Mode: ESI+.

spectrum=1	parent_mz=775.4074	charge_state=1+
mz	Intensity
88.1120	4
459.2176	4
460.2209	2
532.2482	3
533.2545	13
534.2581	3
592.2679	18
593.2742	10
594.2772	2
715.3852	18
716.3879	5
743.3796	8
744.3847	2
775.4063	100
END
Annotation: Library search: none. No formula scored well. Neutral losses: C2H4O2 to 715.3852. Small ions: 88.1120 C5H14N+. It comes off at 317 s. Energy setting: 30.

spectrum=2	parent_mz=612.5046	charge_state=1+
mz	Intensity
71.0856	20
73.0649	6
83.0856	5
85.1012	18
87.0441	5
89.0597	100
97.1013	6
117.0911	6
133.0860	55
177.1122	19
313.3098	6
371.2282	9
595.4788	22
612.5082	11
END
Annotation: [M+NH4]+ of C32H66O9; a weak lead is CCCCCCCCCCCCCCCCOCCOCCOCCOCCOCCOCCOCCOCCO or something close to it. It comes off at 318 s. Energy setting: 30.
Possible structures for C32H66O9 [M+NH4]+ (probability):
- 0.53 CCCCCCCCCCCCCCCCOCCOCCOCCOCCOCCOCCOCCOCCO
- 0.47 something else
Annotated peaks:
- 612.5082 precursor
- 595.4788 C32H67O9+ (loss of NH3)
- 371.2282 C16H35O9+
- 313.3098 C20H41O2+
- 117.0911 C6H13O2+
- 97.1013 C7H13+
- 87.0441 C4H7O2+
- 85.1012 C6H13+
- 83.0856 C6H11+
- 73.0649 C4H9O+
- 71.0856 C5H11+

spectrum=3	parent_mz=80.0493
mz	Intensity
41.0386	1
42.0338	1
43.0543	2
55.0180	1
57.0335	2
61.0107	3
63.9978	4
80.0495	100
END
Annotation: Ion formula probably C5H6N+. It comes off at 318 s. Energy setting: 30.

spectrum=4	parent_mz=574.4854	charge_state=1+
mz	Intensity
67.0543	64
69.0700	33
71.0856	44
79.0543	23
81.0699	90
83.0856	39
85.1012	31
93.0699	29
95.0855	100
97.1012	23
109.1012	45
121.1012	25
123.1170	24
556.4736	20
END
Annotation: Ion formula probably C36H64NO4+. This ion alone may not settle the call. The spectrum may be mixed. It comes off at 318 s. Energy setting: 30.
Annotated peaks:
- 556.4736 C36H62NO3+ (loss of H2O)
- 123.1170 C9H15+
- 121.1012 C9H13+
- 109.1012 C8H13+
- 97.1012 C7H13+
- 95.0855 C7H11+
- 93.0699 C7H9+
- 85.1012 C6H13+
- 83.0856 C6H11+
- 81.0699 C6H9+
- 79.0543 C6H7+
- 71.0856 C5H11+
- 69.0700 C5H9+
- 67.0543 C5H7+

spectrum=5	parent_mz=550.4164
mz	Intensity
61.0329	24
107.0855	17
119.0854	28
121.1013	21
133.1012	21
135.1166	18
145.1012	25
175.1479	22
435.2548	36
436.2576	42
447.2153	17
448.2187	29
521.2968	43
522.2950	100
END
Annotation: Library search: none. No formula scored well. Small ions: 145.1012 C11H13+, 135.1166 C10H15+, 133.1012 C10H13+, 121.1013 C9H13+, 119.0854 C9H11+, 107.0855 C8H11+. The spectrum may be mixed. It comes off at 318 s. Energy setting: 30.

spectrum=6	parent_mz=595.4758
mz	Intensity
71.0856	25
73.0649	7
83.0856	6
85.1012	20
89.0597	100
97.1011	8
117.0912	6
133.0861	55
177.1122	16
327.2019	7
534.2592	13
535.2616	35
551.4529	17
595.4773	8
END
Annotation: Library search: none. No formula scored well. Small ions: 133.0861 C6H13O3+, 117.0912 C6H13O2+, 97.1011 C7H13+, 89.0597 C4H9O2+, 85.1012 C6H13+, 83.0856 C6H11+, 73.0649 C4H9O+, 71.0856 C5H11+. Possible markers: 133.0861 (polyethylene glycol unit), 89.0597 (polyethylene glycol unit). It comes off at 318 s. Energy setting: 30.

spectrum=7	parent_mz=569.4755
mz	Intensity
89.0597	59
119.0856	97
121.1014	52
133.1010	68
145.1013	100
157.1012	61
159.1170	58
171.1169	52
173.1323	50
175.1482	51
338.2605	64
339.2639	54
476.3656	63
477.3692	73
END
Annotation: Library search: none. No formula scored well. Small ions: 173.1323 C13H17+, 171.1169 C13H15+, 159.1170 C12H15+, 157.1012 C12H13+, 145.1013 C11H13+, 133.1010 C10H13+, 121.1014 C9H13+, 119.0856 C9H11+, 89.0597 C4H9O2+. Possible markers: 89.0597 (polyethylene glycol unit). It comes off at 318 s. Energy setting: 30.

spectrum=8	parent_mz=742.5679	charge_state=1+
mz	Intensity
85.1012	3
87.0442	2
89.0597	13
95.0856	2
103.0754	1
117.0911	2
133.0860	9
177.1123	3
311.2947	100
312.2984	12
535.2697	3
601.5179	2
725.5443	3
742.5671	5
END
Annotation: [M+NH4]+ of C38H76O12; a weak lead is CCCCCCCCCCCCCCCCCC(=O)OCCOCCOCCOCCOCCOCCOCCOCCOCCOCCO or something close to it. It comes off at 318 s. Energy setting: 30.
Possible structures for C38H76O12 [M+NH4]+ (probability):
- 0.69 CCCCCCCCCCCCCCCCCC(=O)OCCOCCOCCOCCOCCOCCOCCOCCOCCOCCO
- 0.31 something else
Annotated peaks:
- 742.5671 precursor
- 311.2947 C20H39O2+
- 133.0860 C6H13O3+
- 89.0597 C4H9O2+

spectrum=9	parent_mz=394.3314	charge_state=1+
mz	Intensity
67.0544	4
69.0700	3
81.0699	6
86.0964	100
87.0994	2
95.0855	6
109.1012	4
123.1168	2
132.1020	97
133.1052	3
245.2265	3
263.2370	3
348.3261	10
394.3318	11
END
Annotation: Tentatively the lipid FA 18:2 amide of leucine (C24H43NO3, [M+H]+). It comes off at 319 s. Energy setting: 30.
Annotated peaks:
- 394.3318 precursor
- 348.3261 C23H42NO+ (loss of CH2O2)
- 132.1020 C6H14NO2+
- 109.1012 C8H13+
- 95.0855 C7H11+
- 86.0964 C5H12N+
- 81.0699 C6H9+

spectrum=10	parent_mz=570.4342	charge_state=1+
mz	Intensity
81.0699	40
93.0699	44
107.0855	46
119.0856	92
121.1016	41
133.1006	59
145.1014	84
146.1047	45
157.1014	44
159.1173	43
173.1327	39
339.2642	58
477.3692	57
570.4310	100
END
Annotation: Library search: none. No formula scored well. Small ions: 173.1327 C13H17+, 159.1173 C12H15+, 157.1014 C12H13+, 145.1014 C11H13+, 121.1016 C9H13+, 119.0856 C9H11+, 107.0855 C8H11+, 93.0699 C7H9+, 81.0699 C6H9+. It comes off at 319 s. Energy setting: 30.

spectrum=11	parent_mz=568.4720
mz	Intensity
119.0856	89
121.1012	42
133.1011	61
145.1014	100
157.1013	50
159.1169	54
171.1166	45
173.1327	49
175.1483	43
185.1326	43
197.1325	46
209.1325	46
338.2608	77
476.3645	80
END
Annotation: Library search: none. No formula scored well. Small ions: 173.1327 C13H17+, 171.1166 C13H15+, 159.1169 C12H15+, 157.1013 C12H13+, 145.1014 C11H13+, 133.1011 C10H13+, 121.1012 C9H13+, 119.0856 C9H11+. The spectrum may be mixed. It comes off at 319 s. Energy setting: 30.

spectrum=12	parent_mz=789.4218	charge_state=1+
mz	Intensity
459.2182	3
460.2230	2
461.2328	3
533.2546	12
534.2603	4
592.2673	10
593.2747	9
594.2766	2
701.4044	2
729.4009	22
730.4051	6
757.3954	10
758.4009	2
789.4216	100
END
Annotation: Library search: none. No formula scored well. Neutral losses: CH4O to 757.3954, C2H4O2 to 729.4009. It comes off at 319 s. Energy setting: 30.

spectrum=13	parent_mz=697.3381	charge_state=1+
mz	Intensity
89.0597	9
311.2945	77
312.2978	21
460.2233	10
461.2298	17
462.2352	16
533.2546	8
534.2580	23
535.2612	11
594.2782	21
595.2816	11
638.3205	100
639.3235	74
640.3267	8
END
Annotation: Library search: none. No formula scored well. Small ions: 89.0597 C4H9O2+. It comes off at 320 s. Energy setting: 30.

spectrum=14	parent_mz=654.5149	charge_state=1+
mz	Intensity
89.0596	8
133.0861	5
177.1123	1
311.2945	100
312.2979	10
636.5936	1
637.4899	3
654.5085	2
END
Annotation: Likely CCCCCCCCCCCCCCCCCC(=O)OCCOCCOCCOCCOCCOCCOCCOCCO or a close isomer (C34H68O10, [M+NH4]+). It comes off at 320 s. Energy setting: 30.
Possible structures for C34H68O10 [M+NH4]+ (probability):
- 0.74 CCCCCCCCCCCCCCCCCC(=O)OCCOCCOCCOCCOCCOCCOCCOCCO
- 0.26 something else
Annotated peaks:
- 654.5085 precursor
- 311.2945 C20H39O2+

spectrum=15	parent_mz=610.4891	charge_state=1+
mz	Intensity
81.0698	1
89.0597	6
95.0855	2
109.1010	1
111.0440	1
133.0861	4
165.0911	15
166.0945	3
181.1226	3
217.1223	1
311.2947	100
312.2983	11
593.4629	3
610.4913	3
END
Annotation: [M+NH4]+ of C32H64O9; a weak lead is CCCCCCCCCCCCCCCCCC(=O)OCCOCCOCCOCCOCCOCCOCCO or something close to it. It comes off at 320 s. Energy setting: 30.
Possible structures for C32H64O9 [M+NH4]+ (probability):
- 0.54 CCCCCCCCCCCCCCCCCC(=O)OCCOCCOCCOCCOCCOCCOCCO
- 0.46 something else
Annotated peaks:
- 610.4913 precursor
- 311.2947 C20H39O2+
- 165.0911 C10H13O2+

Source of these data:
Source: Medicago sativa (alfalfa silage)
MS platform: Thermo Orbitrap Exploris 120
Treatment: no inoculation (water spray control)
Material: alfalfa silage
Method: positive mode
This injection: factor: No inoculation; sample source: CK Silage; chromatography: Reversed phase; Phenomenex Kinetex HILIC (50 x 2.1 mm, 2.6 μm)
Dataset: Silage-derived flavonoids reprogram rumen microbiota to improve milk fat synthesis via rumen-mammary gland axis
